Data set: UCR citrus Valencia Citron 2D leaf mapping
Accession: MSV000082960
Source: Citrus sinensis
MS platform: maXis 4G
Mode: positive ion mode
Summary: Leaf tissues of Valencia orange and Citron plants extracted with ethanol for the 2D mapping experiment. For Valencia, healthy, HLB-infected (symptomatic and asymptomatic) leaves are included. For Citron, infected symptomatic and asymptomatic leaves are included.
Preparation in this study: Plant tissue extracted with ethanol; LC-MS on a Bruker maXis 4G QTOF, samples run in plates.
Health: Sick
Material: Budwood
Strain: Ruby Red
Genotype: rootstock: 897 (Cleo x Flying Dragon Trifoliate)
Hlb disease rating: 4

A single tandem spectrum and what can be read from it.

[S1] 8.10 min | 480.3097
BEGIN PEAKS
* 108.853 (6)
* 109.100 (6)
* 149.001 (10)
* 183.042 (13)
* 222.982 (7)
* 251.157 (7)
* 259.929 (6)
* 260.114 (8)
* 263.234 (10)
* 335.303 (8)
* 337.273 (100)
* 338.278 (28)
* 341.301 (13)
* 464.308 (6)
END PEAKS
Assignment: Ion formula probably C23H47NO7P+. Class: Glycerophospholipids. (p = 0.83).
Assigned peaks: 183.042: C5H12O5P+; 337.273: C21H37O3+
Chance of each structure for C23H43O7P [M+NH4]+: CCCCCC=CCC=CCCCCCCCC(=O)OCC(O)COP(=O)(O)OCC 38%; other 62%
